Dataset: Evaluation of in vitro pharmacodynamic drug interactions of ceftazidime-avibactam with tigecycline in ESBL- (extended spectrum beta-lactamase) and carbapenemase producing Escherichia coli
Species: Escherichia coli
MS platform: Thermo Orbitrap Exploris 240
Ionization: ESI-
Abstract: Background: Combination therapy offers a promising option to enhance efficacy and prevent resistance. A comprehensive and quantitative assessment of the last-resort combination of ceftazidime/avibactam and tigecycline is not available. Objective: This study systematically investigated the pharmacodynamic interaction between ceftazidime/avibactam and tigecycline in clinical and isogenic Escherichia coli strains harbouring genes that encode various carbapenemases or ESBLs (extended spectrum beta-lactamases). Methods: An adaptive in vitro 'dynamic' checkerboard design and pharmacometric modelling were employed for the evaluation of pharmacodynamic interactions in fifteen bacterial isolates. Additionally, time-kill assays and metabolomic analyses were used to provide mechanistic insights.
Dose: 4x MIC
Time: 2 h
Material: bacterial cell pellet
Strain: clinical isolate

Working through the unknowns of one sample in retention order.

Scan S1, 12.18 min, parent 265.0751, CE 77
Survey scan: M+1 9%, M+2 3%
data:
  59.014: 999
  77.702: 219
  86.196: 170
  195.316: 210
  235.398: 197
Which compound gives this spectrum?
Ion formula probably C10H17O6S-. This scan alone may not settle the call. Estimated probability 0.84.
Assigned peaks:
m/z 59.014 C2H3O2-

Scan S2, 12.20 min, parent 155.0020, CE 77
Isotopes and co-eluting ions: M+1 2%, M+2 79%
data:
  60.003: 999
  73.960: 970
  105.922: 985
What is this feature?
Ion formula probably C3H7O5S-. This scan alone may not settle the call.

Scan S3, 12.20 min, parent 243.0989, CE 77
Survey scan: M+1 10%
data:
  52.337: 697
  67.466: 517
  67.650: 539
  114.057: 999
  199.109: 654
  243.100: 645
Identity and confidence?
Ion C10H15N2O5-, likely [M-H]- of C10H16N2O5; structure open.

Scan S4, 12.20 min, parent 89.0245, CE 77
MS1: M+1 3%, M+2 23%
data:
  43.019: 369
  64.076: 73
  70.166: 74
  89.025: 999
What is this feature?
Ion formula C3H5O3-; adduct and structure open. This scan alone may not settle the call. Estimated probability 0.98.
Assigned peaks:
m/z 43.019 C2H3O- loss of CH2O2
m/z 89.025 C3H5O3- precursor

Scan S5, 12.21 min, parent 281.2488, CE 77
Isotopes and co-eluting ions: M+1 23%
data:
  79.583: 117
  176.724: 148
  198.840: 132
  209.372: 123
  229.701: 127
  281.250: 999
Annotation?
Ion formula C18H33O2-; adduct and structure open. This scan alone may not settle the call.

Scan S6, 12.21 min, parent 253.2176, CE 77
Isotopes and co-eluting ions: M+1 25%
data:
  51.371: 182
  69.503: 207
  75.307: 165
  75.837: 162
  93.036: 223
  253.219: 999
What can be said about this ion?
Ion formula probably C16H29O2-. This scan alone may not settle the call.

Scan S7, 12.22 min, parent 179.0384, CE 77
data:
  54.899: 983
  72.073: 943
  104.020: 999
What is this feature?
Reads as inorganic or metal-containing ion. This scan alone may not settle the call. Estimated probability 0.78.

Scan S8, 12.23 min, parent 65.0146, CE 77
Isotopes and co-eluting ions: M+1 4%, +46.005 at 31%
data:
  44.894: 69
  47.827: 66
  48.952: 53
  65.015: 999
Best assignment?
Ion formula C3HN2-; adduct and structure open. This scan alone may not settle the call.

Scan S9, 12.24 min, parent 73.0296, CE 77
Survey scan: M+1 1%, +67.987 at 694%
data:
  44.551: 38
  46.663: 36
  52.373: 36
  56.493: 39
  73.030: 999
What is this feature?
Ion formula probably C3H5O2-. This scan alone may not settle the call.

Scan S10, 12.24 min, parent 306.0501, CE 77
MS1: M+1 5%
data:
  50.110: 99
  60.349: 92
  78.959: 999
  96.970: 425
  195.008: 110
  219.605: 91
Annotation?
C9H14N3O7P, seen as [M-H]-; assigned to 2'-deoxycytidine 5'-monophosphate, Nc1ccn(C2CC(O)C(COP(=O)(O)O)O2)c(=O)n1. Class: Pyrimidine nucleotides. Estimated probability 0.92.
Possible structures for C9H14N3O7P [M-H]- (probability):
2'-deoxycytidine 5'-monophosphate, Nc1ccn(C2CC(O)C(COP(=O)(O)O)O2)c(=O)n1, p=0.92
something else, p=0.08
Assigned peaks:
m/z 78.959 O3P- metaphosphate
m/z 96.970 H2O4P- dihydrogen phosphate

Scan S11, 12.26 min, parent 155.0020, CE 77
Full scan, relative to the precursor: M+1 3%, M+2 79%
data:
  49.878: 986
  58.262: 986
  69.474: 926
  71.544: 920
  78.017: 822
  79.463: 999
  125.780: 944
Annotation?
Ion formula probably C3H7O5S-. This scan alone may not settle the call. Much of the strong signal is not assigned to this ion.

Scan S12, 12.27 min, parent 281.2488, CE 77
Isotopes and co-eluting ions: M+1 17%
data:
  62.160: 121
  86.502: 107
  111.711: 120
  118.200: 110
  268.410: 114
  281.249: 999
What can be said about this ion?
Ion formula C18H33O2-; adduct and structure open. This scan alone may not settle the call.

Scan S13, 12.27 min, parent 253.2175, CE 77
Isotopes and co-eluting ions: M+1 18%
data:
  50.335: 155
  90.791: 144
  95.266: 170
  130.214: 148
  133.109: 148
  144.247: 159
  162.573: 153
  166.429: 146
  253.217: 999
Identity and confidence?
Ion formula probably C16H29O2-. This scan alone may not settle the call. Much of the strong signal is not assigned to this ion.

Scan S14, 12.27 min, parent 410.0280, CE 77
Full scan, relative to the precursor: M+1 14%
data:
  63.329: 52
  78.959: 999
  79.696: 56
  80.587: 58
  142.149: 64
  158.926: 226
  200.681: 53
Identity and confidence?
[M-H]- of C10H15N5O9P2; probably 2'-deoxyadenosine 5'-diphosphate, Nc1ncnc2c1ncn2C1CC(O)C(COP(=O)(O)OP(=O)(O)O)O1 or a near isomer. Estimated probability 0.90.
Possible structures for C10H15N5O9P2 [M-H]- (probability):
2'-deoxyadenosine 5'-diphosphate, Nc1ncnc2c1ncn2C1CC(O)C(COP(=O)(O)OP(=O)(O)O)O1, p=0.48
Nc1ncnc2c1ncn2C1OC(COP(=O)(O)OP(=O)(O)O)CC1O, p=0.11
Nc1nc2c(ncn2C2CCC(COP(=O)(O)OP(=O)(O)O)O2)c(=O)[nH]1, p=0.08
CC1OC(n2cnc3c(N)ncnc32)C(OP(=O)(O)O)C1OP(=O)(O)O, p=0.04
something else, p=0.29
Assigned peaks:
m/z 78.959 O3P-

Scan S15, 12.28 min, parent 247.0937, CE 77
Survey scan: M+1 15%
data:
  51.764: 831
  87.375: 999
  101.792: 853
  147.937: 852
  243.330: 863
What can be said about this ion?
Ion formula C9H15N2O6-; adduct and structure open. This scan alone may not settle the call. Much of the strong signal is not assigned to this ion.
